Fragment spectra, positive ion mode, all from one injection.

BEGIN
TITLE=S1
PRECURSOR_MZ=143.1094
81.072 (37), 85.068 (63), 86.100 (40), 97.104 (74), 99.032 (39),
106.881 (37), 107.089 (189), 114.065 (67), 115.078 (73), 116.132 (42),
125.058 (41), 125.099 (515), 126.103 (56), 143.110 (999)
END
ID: Mass differences fit H2O to 125.099, C2H4 to 115.078, 2 H2O to 107.089, CH2O2 to 97.104. Small ions: 125.099 C8H13O+, 81.072 C6H9+. It comes off at 0.8 min.

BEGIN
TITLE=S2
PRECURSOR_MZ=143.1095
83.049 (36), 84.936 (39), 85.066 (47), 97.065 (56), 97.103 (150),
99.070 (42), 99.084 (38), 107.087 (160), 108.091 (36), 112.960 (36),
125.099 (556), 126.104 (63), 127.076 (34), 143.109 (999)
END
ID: Mass differences fit H2O to 125.099, 2 H2O to 107.087. Small ions: 97.103 C7H13+. It comes off at 0.8 min.

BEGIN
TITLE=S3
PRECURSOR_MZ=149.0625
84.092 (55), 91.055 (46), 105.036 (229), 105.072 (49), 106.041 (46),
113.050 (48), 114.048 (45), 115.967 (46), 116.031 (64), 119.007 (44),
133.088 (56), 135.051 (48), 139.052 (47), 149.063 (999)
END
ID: Mass differences fit CO2 to 105.072. Small ions: 91.055 C7H7+. Commonly read as 91.055 (benzyl or tropylium), though other structures fit. It comes off at 0.9 min.

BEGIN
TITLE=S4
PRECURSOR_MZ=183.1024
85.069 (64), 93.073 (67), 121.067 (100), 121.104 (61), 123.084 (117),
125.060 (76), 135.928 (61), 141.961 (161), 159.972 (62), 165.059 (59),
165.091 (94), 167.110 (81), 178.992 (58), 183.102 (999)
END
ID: Tentative composition C10H15O3+. Possibly formed in the source. It comes off at 0.9 min.

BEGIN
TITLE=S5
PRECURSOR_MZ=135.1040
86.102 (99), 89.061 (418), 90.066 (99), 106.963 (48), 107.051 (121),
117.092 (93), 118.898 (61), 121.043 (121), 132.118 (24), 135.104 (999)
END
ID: Composition C6H15O3+; not identified further. A better scan would help confirm this. It comes off at 0.9 min.

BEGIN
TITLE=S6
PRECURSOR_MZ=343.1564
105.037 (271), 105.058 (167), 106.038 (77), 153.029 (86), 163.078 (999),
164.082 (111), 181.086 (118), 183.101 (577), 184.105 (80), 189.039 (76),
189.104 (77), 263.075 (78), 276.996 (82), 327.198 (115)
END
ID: [M+H]+ of C20H22O5; probably Di(propylene glycol) dibenzoate, CC(COCC(C)OC(=O)c1ccccc1)OC(=O)c1ccccc1 or a near isomer. It comes off at 0.9 min.

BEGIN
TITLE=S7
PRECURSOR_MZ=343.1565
101.068 (64), 105.036 (215) C7H5O+, 106.038 (63), 123.081 (69) C8H11O+, 125.101 (71),
149.062 (65) C9H9O2+ loss of C11H14O3, 163.078 (999) C10H11O2+ loss of C10H12O3, 164.082 (156), 164.106 (76), 183.103 (529) C10H15O3+ loss of C10H8O2,
183.154 (70), 184.101 (93), 210.084 (67), 211.093 (70)
END
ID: [M+H]+ of C20H22O5; probably Di(propylene glycol) dibenzoate, CC(COCC(C)OC(=O)c1ccccc1)OC(=O)c1ccccc1 or a near isomer. It comes off at 0.9 min.
Ranked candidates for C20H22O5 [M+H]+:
  Di(propylene glycol) dibenzoate, CC(COCC(C)OC(=O)c1ccccc1)OC(=O)c1ccccc1: 0.43
  2-(2-benzoyloxypropoxy)propyl benzoate, CC(COC(=O)c1ccccc1)OCC(C)OC(=O)c1ccccc1: 0.05
  something else: 0.52

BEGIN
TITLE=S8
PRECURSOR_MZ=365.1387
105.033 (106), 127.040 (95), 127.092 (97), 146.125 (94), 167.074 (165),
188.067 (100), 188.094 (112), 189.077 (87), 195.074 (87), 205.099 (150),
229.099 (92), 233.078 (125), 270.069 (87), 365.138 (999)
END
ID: Composition C20H22NaO5+; not identified further. This ion alone may not settle the call. It comes off at 0.9 min.

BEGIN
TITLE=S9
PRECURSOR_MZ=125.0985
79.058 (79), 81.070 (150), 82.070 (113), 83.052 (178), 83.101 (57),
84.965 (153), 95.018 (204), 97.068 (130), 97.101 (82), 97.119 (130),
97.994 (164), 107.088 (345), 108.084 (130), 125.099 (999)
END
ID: Mass differences fit H2O to 107.088, C2H4 to 97.068, C3H6 to 83.052. Small ions: 107.088 C8H11+. It comes off at 0.9 min.

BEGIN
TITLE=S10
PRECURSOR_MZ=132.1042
81.976 (79), 86.098 (999) C5H12N+ loss of CH2O2, 87.099 (139), 95.049 (122), 96.054 (122),
97.067 (149) C6H9O+ loss of H2O + NH3, 106.060 (111), 113.063 (267), 113.962 (132), 115.077 (105) C6H11O2+ loss of NH3,
116.035 (135), 132.105 (745) C6H14NO2+ (precursor)
END
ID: Tentative composition C6H14NO2+. A better scan would help confirm this. It comes off at 0.9 min.
Ranked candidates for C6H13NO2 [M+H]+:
  Leucine, CC(C)CC(N)C(=O)O: 0.15
  Isoleucine, CCC(C)C(N)C(=O)O: 0.03
  something else: 0.82

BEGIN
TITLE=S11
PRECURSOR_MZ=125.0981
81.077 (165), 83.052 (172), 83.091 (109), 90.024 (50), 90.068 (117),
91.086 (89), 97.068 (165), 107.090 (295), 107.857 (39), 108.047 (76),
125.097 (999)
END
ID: Composition C8H13O+; not identified further. A better scan would help confirm this. It comes off at 0.9 min.

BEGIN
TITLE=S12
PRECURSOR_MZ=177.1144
80.959 (71), 83.085 (70) C6H11+ loss of C2H6O4, 97.065 (189) C6H9O+ loss of C2H8O3, 98.069 (93), 99.084 (126),
112.115 (141), 113.061 (94) C6H9O2+ loss of C2H8O2, 123.083 (115) C8H11O+ loss of 3 H2O, 130.128 (177), 141.093 (999) C8H13O2+ loss of 2 H2O,
143.109 (161), 158.120 (104), 159.105 (239) C8H15O3+ loss of H2O, 170.986 (74)
END
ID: Tentative composition C8H17O4+. It comes off at 0.9 min.

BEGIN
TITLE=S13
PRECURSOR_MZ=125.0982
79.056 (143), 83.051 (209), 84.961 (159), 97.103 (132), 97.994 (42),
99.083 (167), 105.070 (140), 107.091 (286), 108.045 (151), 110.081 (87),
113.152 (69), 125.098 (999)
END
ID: Composition C8H13O+; not identified further. A better scan would help confirm this. It comes off at 1.0 min.

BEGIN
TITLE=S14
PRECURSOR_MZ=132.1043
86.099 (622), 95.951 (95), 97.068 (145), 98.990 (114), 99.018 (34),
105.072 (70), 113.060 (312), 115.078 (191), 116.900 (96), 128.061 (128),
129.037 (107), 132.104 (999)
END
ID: Composition C6H14NO2+; not identified further. A better scan would help confirm this. It comes off at 1.0 min.

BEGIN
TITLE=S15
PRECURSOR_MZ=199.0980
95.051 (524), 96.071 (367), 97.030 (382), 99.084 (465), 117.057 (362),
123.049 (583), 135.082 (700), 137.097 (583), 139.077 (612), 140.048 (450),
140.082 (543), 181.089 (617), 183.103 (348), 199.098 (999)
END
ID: Composition C10H15O4+; not identified further. It comes off at 1.0 min.

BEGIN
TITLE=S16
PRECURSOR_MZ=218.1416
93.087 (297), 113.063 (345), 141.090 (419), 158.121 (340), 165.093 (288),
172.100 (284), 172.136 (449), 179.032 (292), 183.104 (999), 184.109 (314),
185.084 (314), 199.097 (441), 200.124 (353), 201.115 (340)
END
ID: Mass differences fit NH3 to 201.115, H2O + NH3 to 183.104, CH2O2 to 172.136, C2H4O2 to 158.121. Ranked ion formulas (unconfirmed): C10H20NO4+, score 0.52. If right, neutral C10H19NO4, [M+H]+. Under C10H20NO4+: assigned ions: 201.115 C10H17O4+, 183.104 C10H15O3+, 172.136 C9H18NO2+, 172.100 C8H14NO3+, 165.093 C10H13O2+. It comes off at 1.0 min.

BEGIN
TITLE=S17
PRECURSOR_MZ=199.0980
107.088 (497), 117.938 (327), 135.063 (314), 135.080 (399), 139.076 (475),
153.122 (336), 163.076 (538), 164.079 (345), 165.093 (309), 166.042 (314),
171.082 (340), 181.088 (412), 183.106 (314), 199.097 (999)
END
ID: Tentative composition C10H15O4+. Much of the strong signal is not assigned to this ion. It comes off at 1.0 min.

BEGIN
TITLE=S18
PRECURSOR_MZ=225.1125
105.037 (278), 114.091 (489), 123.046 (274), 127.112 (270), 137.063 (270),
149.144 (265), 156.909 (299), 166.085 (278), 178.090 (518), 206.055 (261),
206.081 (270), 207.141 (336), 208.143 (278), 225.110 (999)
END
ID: No confident match or formula. It comes off at 1.0 min.

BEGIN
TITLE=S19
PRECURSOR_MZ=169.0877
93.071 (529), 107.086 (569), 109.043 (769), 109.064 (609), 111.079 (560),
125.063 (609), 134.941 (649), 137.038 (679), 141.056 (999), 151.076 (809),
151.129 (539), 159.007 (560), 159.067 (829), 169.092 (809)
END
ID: Mass differences fit H2O to 151.076, C2H4 to 141.056. It comes off at 1.0 min.

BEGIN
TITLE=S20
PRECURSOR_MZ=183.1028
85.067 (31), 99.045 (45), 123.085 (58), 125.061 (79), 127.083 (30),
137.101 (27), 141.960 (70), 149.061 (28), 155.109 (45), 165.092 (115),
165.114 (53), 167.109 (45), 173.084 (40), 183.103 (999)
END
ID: Composition C10H15O3+; not identified further. It comes off at 1.0 min.

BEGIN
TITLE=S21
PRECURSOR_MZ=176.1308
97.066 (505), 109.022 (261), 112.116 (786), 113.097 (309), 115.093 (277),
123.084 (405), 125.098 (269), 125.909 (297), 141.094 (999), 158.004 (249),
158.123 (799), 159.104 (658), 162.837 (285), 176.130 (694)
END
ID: Tentative composition C8H18NO3+. Much of the strong signal is not assigned to this ion. It comes off at 1.0 min.

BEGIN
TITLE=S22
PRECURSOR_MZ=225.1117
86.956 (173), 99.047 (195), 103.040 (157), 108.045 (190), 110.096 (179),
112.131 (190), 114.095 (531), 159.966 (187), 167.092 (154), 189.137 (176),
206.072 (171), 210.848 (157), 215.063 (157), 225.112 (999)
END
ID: Mass differences fit HCl to 189.137. It comes off at 1.0 min.

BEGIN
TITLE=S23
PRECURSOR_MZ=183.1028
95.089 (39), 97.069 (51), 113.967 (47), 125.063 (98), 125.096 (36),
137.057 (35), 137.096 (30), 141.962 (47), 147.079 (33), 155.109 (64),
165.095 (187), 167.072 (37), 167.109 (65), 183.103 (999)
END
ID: Composition C10H15O3+; not identified further. It comes off at 1.0 min.

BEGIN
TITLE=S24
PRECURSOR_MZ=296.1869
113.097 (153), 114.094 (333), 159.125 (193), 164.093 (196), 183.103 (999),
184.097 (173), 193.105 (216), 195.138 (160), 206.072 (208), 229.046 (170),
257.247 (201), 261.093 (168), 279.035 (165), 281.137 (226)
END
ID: Tentative composition C16H26NO4+. It comes off at 1.1 min.

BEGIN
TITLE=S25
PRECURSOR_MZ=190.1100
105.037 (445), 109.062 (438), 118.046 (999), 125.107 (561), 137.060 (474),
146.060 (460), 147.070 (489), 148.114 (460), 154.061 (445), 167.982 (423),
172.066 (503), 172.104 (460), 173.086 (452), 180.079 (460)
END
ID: Tentative composition C8H16NO4+. A better scan would help confirm this. Much of the strong signal is not assigned to this ion. It comes off at 1.1 min.

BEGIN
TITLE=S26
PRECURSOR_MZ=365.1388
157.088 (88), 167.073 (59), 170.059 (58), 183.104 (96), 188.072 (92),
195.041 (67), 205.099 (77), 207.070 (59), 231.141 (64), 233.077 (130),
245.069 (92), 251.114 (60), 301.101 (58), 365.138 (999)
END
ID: Tentative composition C20H22NaO5+. This ion alone may not settle the call. It comes off at 1.1 min.

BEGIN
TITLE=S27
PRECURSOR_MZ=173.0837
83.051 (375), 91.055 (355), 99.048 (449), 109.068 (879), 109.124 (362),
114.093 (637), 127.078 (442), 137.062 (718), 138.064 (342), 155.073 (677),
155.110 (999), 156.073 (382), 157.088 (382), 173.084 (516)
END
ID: Composition C8H13O4+; not identified further. A better scan would help confirm this. Much of the strong signal is not assigned to this ion. It comes off at 1.1 min.

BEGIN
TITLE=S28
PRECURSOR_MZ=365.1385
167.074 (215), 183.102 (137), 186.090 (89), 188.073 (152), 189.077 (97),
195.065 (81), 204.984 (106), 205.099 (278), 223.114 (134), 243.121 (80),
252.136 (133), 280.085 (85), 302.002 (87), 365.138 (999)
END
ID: Tentative composition C20H22NaO5+. This ion alone may not settle the call. It comes off at 1.1 min.

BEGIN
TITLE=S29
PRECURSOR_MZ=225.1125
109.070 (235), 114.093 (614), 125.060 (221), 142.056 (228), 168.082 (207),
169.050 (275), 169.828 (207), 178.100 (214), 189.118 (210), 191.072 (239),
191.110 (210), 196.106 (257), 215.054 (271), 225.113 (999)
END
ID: Mass differences fit C4H8 to 169.050. It comes off at 1.1 min.

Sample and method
Organism or sample type: Homo sapiens
MS platform: maXis
Preparation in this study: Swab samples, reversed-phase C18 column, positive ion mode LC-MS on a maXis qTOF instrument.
Run details: method: C18 column, positive mode, maXis; material: swab, mouth
Study: Surferbiome Morocco
